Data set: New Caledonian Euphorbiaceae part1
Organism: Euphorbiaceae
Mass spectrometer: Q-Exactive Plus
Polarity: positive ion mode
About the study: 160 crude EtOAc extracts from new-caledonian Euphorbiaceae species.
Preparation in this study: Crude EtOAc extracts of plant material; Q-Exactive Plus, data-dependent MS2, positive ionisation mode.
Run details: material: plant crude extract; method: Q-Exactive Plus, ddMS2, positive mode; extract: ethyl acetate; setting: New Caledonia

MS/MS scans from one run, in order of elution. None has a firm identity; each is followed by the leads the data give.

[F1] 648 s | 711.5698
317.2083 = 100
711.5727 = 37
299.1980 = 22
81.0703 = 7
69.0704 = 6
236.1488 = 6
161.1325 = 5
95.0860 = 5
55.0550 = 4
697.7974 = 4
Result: By mass alone: 161.1325 C12H17+, 95.0860 C7H11+, 81.0703 C6H9+, 69.0704 C5H9+.

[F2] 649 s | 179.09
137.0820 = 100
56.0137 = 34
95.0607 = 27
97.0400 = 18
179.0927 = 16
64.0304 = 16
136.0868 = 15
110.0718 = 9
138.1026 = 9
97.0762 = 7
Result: By mass alone: 137.0820 C6H9N4+, 97.0762 C5H9N2+, 97.0400 C4H5N2O+, 95.0607 C5H7N2+, 56.0137 C2H2NO+.

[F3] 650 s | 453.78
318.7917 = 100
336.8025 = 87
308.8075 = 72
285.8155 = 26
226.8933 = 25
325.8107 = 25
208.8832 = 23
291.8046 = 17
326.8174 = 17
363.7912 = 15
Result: Likely inorganic or metal-containing ion. Estimated probability 0.80.

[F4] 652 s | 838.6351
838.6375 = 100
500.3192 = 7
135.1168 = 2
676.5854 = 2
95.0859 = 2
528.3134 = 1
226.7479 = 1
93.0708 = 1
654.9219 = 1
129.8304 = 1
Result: By mass alone: 95.0859 C7H11+.

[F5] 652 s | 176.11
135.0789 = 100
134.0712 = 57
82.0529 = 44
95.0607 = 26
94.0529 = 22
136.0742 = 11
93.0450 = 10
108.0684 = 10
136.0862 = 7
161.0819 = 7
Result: No confident match or formula.

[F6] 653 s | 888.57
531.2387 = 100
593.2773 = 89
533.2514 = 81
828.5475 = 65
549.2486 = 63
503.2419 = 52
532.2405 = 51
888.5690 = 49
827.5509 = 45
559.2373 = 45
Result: Ion C55H75N4O6+, likely [M+H]+ of C55H74N4O6; structure open. The selected precursor is its M+1 isotope peak. Estimated probability 0.72.

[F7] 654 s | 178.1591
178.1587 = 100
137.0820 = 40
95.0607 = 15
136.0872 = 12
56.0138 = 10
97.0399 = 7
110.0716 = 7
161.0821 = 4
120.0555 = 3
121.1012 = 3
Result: No confident match or formula.

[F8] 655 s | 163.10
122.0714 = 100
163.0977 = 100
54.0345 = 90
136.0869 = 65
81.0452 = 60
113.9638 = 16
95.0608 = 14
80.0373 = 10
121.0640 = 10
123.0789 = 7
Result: By mass alone: 95.0608 C5H7N2+, 81.0452 C4H5N2+.

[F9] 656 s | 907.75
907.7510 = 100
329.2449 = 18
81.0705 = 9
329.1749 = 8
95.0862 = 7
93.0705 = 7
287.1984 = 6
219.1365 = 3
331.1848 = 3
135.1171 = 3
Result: By mass alone: 95.0862 C7H11+, 93.0705 C7H9+, 81.0705 C6H9+.

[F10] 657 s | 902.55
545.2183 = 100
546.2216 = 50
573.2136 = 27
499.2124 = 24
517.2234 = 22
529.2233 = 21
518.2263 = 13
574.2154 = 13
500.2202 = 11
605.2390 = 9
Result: Ion C55H73N4O7+, likely [M+H]+ of C55H72N4O7; structure open. The selected precursor is its M+1 isotope peak. Estimated probability 0.83.

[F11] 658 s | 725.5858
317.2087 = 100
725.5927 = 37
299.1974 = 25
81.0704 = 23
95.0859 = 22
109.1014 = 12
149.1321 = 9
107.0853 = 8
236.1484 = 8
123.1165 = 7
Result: By mass alone: 149.1321 C11H17+, 123.1165 C9H15+, 109.1014 C8H13+, 107.0853 C8H11+, 95.0859 C7H11+, 81.0704 C6H9+.

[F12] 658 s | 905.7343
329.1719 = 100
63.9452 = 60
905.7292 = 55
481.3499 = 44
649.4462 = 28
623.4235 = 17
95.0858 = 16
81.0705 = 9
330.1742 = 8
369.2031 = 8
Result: By mass alone: 95.0858 C7H11+, 81.0705 C6H9+.

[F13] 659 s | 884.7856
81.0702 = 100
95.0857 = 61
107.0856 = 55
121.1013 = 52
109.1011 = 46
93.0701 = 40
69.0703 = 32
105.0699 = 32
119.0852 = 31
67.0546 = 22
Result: By mass alone: 119.0852 C9H11+, 109.1011 C8H13+, 107.0856 C8H11+, 105.0699 C8H9+, 95.0857 C7H11+, 93.0701 C7H9+, 81.0702 C6H9+, 69.0703 C5H9+, 67.0546 C5H7+.

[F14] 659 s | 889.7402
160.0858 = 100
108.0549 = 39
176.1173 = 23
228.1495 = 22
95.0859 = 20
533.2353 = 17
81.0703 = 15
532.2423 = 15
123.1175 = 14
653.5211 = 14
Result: By mass alone: 123.1175 C9H15+, 95.0859 C7H11+, 81.0703 C6H9+.

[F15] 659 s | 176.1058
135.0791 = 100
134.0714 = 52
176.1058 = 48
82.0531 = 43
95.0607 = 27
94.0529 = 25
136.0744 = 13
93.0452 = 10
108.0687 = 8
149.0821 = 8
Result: By mass alone: 149.0821 C7H9N4+, 134.0714 C7H8N3+.
